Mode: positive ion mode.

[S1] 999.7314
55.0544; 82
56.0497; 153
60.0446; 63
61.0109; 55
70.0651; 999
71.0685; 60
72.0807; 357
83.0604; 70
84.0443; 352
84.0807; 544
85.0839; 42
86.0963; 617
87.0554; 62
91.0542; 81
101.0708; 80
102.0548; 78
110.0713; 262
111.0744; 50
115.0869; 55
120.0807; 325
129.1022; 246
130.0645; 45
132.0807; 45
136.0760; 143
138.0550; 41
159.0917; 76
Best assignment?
By mass alone: 159.0917 C10H11N2+, 136.0760 C8H10NO+, 129.1022 C6H13N2O+, 120.0807 C8H10N+, 115.0869 C5H11N2O+, 110.0713 C5H8N3+, 102.0548 C4H8NO2+, 101.0708 C4H9N2O+, 91.0542 C7H7+, 87.0554 C3H7N2O+, 86.0963 C5H12N+, 84.0807 C5H10N+, 84.0443 C4H6NO+, 83.0604 C4H7N2+, 72.0807 C4H10N+, 70.0651 C4H8N+, 60.0446 C2H6NO+, 56.0497 C3H6N+, 55.0544 C4H7+. Eluted at 5.1 min.

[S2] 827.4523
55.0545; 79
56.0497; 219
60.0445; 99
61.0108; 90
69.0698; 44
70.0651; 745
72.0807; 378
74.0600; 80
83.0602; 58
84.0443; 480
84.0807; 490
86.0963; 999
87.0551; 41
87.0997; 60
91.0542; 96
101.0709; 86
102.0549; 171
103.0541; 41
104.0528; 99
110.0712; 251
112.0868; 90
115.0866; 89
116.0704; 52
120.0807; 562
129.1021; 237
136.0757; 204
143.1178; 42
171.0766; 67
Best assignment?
By mass alone: 171.0766 C7H11N2O3+, 136.0757 C8H10NO+, 129.1021 C6H13N2O+, 120.0807 C8H10N+, 116.0704 C5H10NO2+, 115.0866 C5H11N2O+, 112.0868 C5H10N3+, 110.0712 C5H8N3+, 102.0549 C4H8NO2+, 101.0709 C4H9N2O+, 91.0542 C7H7+, 86.0963 C5H12N+, 84.0807 C5H10N+, 84.0443 C4H6NO+, 83.0602 C4H7N2+, 74.0600 C3H8NO+, 72.0807 C4H10N+, 70.0651 C4H8N+, 60.0445 C2H6NO+, 56.0497 C3H6N+, 55.0545 C4H7+. Eluted at 5.1 min.

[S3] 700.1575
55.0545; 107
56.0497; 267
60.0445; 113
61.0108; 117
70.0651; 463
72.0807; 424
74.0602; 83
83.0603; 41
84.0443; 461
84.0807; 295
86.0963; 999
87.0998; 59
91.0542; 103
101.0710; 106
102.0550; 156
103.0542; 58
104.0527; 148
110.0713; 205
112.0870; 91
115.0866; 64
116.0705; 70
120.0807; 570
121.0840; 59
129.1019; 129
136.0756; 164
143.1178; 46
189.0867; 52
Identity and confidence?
By mass alone: 136.0756 C8H10NO+, 129.1019 C6H13N2O+, 120.0807 C8H10N+, 116.0705 C5H10NO2+, 115.0866 C5H11N2O+, 112.0870 C5H10N3+, 110.0713 C5H8N3+, 103.0542 C8H7+, 102.0550 C4H8NO2+, 101.0710 C4H9N2O+, 91.0542 C7H7+, 86.0963 C5H12N+, 84.0807 C5H10N+, 84.0443 C4H6NO+, 74.0602 C3H8NO+, 72.0807 C4H10N+, 70.0651 C4H8N+, 60.0445 C2H6NO+, 56.0497 C3H6N+, 55.0545 C4H7+. Eluted at 5.1 min.

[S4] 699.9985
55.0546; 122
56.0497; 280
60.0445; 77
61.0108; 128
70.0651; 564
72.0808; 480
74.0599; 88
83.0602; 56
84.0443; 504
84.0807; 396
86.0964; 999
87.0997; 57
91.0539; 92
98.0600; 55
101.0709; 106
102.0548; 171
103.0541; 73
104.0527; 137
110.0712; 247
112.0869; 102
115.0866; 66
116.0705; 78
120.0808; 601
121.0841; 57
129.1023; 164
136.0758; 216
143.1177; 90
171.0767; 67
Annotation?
By mass alone: 171.0767 C7H11N2O3+, 143.1177 C7H15N2O+, 136.0758 C8H10NO+, 129.1023 C6H13N2O+, 120.0808 C8H10N+, 116.0705 C5H10NO2+, 115.0866 C5H11N2O+, 112.0869 C5H10N3+, 110.0712 C5H8N3+, 103.0541 C8H7+, 102.0548 C4H8NO2+, 101.0709 C4H9N2O+, 98.0600 C5H8NO+, 91.0539 C7H7+, 86.0964 C5H12N+, 84.0807 C5H10N+, 84.0443 C4H6NO+, 83.0602 C4H7N2+, 74.0599 C3H8NO+, 72.0808 C4H10N+, 70.0651 C4H8N+, 60.0445 C2H6NO+, 56.0497 C3H6N+, 55.0546 C4H7+. Eluted at 5.2 min.

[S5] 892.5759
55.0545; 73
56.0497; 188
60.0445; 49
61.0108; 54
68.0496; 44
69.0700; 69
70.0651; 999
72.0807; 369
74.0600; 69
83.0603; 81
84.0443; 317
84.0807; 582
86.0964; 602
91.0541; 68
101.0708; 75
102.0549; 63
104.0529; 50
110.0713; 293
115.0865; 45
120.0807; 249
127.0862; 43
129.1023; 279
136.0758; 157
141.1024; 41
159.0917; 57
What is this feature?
By mass alone: 159.0917 C10H11N2+, 136.0758 C8H10NO+, 129.1023 C6H13N2O+, 120.0807 C8H10N+, 110.0713 C5H8N3+, 102.0549 C4H8NO2+, 101.0708 C4H9N2O+, 91.0541 C7H7+, 86.0964 C5H12N+, 84.0807 C5H10N+, 84.0443 C4H6NO+, 83.0603 C4H7N2+, 74.0600 C3H8NO+, 72.0807 C4H10N+, 70.0651 C4H8N+, 69.0700 C5H9+, 56.0497 C3H6N+, 55.0545 C4H7+. Eluted at 5.2 min.

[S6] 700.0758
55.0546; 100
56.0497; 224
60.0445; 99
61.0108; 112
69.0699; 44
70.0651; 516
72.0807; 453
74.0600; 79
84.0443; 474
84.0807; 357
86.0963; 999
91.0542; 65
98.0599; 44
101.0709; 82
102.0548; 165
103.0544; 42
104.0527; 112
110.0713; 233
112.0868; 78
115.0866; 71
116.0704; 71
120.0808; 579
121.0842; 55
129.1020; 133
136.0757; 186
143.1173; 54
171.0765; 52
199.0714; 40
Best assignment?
By mass alone: 171.0765 C7H11N2O3+, 136.0757 C8H10NO+, 129.1020 C6H13N2O+, 120.0808 C8H10N+, 116.0704 C5H10NO2+, 115.0866 C5H11N2O+, 112.0868 C5H10N3+, 110.0713 C5H8N3+, 102.0548 C4H8NO2+, 101.0709 C4H9N2O+, 91.0542 C7H7+, 86.0963 C5H12N+, 84.0807 C5H10N+, 84.0443 C4H6NO+, 74.0600 C3H8NO+, 72.0807 C4H10N+, 70.0651 C4H8N+, 60.0445 C2H6NO+, 56.0497 C3H6N+, 55.0546 C4H7+. Eluted at 5.2 min.

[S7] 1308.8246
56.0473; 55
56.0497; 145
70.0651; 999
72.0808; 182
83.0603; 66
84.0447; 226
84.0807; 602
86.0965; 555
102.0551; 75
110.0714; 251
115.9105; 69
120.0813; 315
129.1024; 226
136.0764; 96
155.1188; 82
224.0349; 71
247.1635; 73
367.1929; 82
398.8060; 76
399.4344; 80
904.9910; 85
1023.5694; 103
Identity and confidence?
Tentative composition C61H110N15O16+. Eluted at 5.2 min.
Assigned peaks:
- 56.0497 C3H6N+
- 70.0651 C4H8N+
- 72.0808 C4H10N+
- 83.0603 C4H7N2+
- 84.0447 C4H6NO+
- 84.0807 C5H10N+
- 86.0965 C5H12N+
- 102.0551 C4H8NO2+
- 110.0714 C5H8N3+
- 120.0813 C8H10N+
- 129.1024 C6H13N2O+
- 136.0764 C8H10NO+
- 1023.5694 C47H79N10O15+

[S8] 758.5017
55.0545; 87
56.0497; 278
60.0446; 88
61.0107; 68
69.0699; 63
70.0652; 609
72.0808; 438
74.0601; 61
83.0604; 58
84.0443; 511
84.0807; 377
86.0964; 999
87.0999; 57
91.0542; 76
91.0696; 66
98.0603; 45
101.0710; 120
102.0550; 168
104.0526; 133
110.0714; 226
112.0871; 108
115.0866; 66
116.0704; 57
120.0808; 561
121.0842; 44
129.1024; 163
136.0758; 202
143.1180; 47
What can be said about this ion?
By mass alone: 136.0758 C8H10NO+, 129.1024 C6H13N2O+, 120.0808 C8H10N+, 116.0704 C5H10NO2+, 115.0866 C5H11N2O+, 112.0871 C5H10N3+, 110.0714 C5H8N3+, 102.0550 C4H8NO2+, 101.0710 C4H9N2O+, 91.0542 C7H7+, 86.0964 C5H12N+, 84.0807 C5H10N+, 84.0443 C4H6NO+, 83.0604 C4H7N2+, 74.0601 C3H8NO+, 72.0808 C4H10N+, 70.0652 C4H8N+, 69.0699 C5H9+, 60.0446 C2H6NO+, 56.0497 C3H6N+, 55.0545 C4H7+. Eluted at 5.2 min.

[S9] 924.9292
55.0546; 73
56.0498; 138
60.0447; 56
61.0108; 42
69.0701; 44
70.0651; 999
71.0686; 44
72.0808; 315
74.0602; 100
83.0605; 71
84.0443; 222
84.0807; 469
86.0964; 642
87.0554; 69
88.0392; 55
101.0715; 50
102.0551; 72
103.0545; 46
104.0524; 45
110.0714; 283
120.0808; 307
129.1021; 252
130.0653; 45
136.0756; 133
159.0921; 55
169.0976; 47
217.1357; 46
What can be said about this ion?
By mass alone: 159.0921 C10H11N2+, 136.0756 C8H10NO+, 129.1021 C6H13N2O+, 120.0808 C8H10N+, 110.0714 C5H8N3+, 102.0551 C4H8NO2+, 88.0392 C3H6NO2+, 87.0554 C3H7N2O+, 86.0964 C5H12N+, 84.0807 C5H10N+, 84.0443 C4H6NO+, 83.0605 C4H7N2+, 74.0602 C3H8NO+, 72.0808 C4H10N+, 70.0651 C4H8N+, 60.0447 C2H6NO+, 56.0498 C3H6N+, 55.0546 C4H7+. Eluted at 5.3 min.

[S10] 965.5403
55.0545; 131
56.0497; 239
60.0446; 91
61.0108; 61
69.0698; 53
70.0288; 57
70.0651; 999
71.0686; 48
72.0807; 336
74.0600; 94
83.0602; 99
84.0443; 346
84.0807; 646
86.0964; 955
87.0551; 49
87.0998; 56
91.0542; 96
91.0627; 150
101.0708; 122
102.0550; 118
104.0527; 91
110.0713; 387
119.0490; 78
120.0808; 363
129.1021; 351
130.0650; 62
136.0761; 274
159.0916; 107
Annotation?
By mass alone: 159.0916 C10H11N2+, 136.0761 C8H10NO+, 130.0650 C9H8N+, 129.1021 C6H13N2O+, 120.0808 C8H10N+, 110.0713 C5H8N3+, 102.0550 C4H8NO2+, 101.0708 C4H9N2O+, 91.0542 C7H7+, 86.0964 C5H12N+, 84.0807 C5H10N+, 84.0443 C4H6NO+, 83.0602 C4H7N2+, 74.0600 C3H8NO+, 72.0807 C4H10N+, 70.0651 C4H8N+, 70.0288 C3H4NO+, 69.0698 C5H9+, 60.0446 C2H6NO+, 56.0497 C3H6N+, 55.0545 C4H7+. Eluted at 5.3 min.

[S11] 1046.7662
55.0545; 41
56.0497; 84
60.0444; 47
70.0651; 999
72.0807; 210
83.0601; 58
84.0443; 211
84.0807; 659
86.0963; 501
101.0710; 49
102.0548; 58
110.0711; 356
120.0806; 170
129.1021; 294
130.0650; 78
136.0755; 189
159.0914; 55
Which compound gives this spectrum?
By mass alone: 159.0914 C10H11N2+, 136.0755 C8H10NO+, 130.0650 C9H8N+, 129.1021 C6H13N2O+, 120.0806 C8H10N+, 110.0711 C5H8N3+, 102.0548 C4H8NO2+, 86.0963 C5H12N+, 84.0807 C5H10N+, 84.0443 C4H6NO+, 83.0601 C4H7N2+, 72.0807 C4H10N+, 70.0651 C4H8N+, 56.0497 C3H6N+. Eluted at 5.3 min.

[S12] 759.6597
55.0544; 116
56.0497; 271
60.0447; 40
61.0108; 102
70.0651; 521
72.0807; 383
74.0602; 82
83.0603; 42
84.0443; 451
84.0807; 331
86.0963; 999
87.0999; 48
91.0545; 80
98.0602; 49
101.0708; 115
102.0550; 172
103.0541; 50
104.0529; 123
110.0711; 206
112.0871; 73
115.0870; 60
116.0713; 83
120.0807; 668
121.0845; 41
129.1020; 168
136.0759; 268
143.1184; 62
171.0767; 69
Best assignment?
By mass alone: 171.0767 C7H11N2O3+, 143.1184 C7H15N2O+, 136.0759 C8H10NO+, 129.1020 C6H13N2O+, 120.0807 C8H10N+, 115.0870 C5H11N2O+, 112.0871 C5H10N3+, 110.0711 C5H8N3+, 103.0541 C8H7+, 102.0550 C4H8NO2+, 101.0708 C4H9N2O+, 91.0545 C7H7+, 86.0963 C5H12N+, 84.0807 C5H10N+, 84.0443 C4H6NO+, 74.0602 C3H8NO+, 72.0807 C4H10N+, 70.0651 C4H8N+, 56.0497 C3H6N+, 55.0544 C4H7+. Formula candidates: C47H87N2O5+ (score 0.38, explains 82%). Eluted at 5.3 min.

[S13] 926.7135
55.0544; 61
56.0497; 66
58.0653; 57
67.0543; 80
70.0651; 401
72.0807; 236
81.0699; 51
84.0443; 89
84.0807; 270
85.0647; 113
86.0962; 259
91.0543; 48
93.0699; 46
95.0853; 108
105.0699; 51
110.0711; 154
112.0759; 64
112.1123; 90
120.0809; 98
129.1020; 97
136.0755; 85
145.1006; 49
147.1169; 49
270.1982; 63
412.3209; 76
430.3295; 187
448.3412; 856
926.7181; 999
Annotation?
By mass alone: 147.1169 C11H15+, 145.1006 C11H13+, 136.0755 C8H10NO+, 129.1020 C6H13N2O+, 120.0809 C8H10N+, 112.1123 C7H14N+, 112.0759 C6H10NO+, 110.0711 C5H8N3+, 105.0699 C8H9+, 95.0853 C7H11+, 93.0699 C7H9+, 91.0543 C7H7+, 86.0962 C5H12N+, 85.0647 C5H9O+, 84.0807 C5H10N+, 84.0443 C4H6NO+, 81.0699 C6H9+, 72.0807 C4H10N+, 70.0651 C4H8N+, 67.0543 C5H7+, 58.0653 C3H8N+, 56.0497 C3H6N+, 55.0544 C4H7+. Eluted at 5.5 min.

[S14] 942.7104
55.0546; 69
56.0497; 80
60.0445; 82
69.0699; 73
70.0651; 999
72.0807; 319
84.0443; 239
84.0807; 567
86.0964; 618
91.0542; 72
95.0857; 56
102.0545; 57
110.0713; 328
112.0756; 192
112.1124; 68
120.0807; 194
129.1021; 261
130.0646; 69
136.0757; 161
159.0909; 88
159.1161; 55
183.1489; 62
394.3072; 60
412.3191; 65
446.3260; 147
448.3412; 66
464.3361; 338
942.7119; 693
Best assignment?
By mass alone: 159.0909 C10H11N2+, 136.0757 C8H10NO+, 130.0646 C9H8N+, 129.1021 C6H13N2O+, 120.0807 C8H10N+, 112.1124 C7H14N+, 112.0756 C6H10NO+, 110.0713 C5H8N3+, 102.0545 C4H8NO2+, 95.0857 C7H11+, 91.0542 C7H7+, 86.0964 C5H12N+, 84.0807 C5H10N+, 84.0443 C4H6NO+, 72.0807 C4H10N+, 70.0651 C4H8N+, 69.0699 C5H9+, 60.0445 C2H6NO+, 56.0497 C3H6N+, 55.0546 C4H7+. Eluted at 5.6 min.

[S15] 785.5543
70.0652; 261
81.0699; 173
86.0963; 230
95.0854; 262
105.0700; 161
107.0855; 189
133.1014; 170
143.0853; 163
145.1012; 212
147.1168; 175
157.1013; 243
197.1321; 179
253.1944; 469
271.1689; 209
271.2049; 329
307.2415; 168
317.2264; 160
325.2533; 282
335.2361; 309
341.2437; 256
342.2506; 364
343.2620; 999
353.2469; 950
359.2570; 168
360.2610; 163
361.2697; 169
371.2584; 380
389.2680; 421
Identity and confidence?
By mass alone: 157.1013 C12H13+, 147.1168 C11H15+, 145.1012 C11H13+, 143.0853 C11H11+, 133.1014 C10H13+, 107.0855 C8H11+, 105.0700 C8H9+, 95.0854 C7H11+, 86.0963 C5H12N+, 81.0699 C6H9+, 70.0652 C4H8N+. Eluted at 5.8 min.

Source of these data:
Sample origin: Mus musculus
Acquired on: Q Exactive
Extract: 70% methanol
Material: cecum
Title: BAAT knockout mouse metabolome
